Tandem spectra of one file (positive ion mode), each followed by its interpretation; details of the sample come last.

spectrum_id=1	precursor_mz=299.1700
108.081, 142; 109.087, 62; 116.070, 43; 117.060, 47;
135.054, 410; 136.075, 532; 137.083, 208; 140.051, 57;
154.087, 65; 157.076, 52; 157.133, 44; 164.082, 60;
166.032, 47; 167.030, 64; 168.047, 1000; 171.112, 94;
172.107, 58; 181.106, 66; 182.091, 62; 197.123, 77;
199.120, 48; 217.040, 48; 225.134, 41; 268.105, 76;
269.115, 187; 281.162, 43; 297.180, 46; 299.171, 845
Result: Small ions: 154.087 C8H12NO2+, 108.081 C7H10N+. No formula scored well. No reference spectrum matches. Retention time: 2.1 min.

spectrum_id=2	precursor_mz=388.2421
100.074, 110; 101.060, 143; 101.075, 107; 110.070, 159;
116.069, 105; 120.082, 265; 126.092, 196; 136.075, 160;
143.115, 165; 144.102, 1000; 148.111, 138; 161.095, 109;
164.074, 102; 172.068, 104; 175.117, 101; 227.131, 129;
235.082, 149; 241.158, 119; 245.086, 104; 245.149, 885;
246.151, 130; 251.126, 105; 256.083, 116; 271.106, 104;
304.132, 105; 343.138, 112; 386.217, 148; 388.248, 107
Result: Small ions: 126.092 C7H12NO+, 120.082 C8H10N+. No formula scored well. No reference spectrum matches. Retention time: 2.4 min.

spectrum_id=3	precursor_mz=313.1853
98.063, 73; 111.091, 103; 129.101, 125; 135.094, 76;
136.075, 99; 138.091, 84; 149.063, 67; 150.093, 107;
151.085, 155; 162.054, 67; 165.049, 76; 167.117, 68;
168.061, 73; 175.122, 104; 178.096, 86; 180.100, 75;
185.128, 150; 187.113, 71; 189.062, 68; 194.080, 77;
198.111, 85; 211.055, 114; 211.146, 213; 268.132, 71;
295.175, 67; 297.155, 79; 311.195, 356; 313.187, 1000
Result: Losses from the precursor: H2O to 295.175. No formula scored well. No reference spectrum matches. Retention time: 2.8 min.

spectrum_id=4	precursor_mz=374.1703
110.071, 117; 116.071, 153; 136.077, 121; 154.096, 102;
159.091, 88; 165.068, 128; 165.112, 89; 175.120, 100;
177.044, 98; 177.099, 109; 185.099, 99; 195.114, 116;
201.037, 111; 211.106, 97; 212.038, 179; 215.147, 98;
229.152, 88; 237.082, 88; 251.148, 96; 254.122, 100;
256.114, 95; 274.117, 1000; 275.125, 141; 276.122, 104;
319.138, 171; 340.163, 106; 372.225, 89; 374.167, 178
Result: Small ions: 116.071 C5H10NO2+. No formula scored well. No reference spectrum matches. Retention time: 2.9 min.

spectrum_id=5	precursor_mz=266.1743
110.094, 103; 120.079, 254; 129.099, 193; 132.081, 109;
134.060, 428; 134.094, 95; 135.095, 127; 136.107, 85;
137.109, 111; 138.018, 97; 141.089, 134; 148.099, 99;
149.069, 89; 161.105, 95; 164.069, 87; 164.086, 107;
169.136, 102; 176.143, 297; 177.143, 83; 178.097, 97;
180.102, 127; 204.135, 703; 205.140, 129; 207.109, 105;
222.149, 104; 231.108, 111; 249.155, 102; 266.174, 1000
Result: Tentative composition C15H24NO3+. Retention time: 2.9 min.

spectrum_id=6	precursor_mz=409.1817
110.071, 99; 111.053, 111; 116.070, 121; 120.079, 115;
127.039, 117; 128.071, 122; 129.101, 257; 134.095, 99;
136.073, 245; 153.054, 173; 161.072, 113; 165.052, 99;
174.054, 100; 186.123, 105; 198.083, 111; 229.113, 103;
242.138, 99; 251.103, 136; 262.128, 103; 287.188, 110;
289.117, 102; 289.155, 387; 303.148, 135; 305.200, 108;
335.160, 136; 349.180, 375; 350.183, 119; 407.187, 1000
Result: Small ions: 128.071 C6H10NO2+, 116.070 C5H10NO2+. No formula scored well. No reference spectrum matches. Retention time: 3.2 min.

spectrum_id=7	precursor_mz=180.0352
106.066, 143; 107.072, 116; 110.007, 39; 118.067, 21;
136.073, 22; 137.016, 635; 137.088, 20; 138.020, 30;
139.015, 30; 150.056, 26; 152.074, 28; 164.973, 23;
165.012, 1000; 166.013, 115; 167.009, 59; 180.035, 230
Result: Small ions: 106.066 C7H8N+. No formula scored well. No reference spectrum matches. Retention time: 3.7 min.

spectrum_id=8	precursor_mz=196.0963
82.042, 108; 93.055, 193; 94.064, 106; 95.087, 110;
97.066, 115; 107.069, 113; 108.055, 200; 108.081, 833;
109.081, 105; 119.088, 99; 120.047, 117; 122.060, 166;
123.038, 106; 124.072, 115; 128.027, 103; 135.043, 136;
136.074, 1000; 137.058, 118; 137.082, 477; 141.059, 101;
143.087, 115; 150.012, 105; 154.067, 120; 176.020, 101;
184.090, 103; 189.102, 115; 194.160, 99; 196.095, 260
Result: Tentative composition C10H14NO3+. Retention time: 3.7 min.

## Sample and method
Listed for the study as a whole: Homo sapiens, Rattus norvegicus
MS platform: maXis
Preparation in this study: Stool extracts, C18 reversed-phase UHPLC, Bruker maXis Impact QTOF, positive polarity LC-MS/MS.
Sample metadata: method: C18 RP-UHPLC, positive mode, Bruker maXis Impact; material: stool
Study: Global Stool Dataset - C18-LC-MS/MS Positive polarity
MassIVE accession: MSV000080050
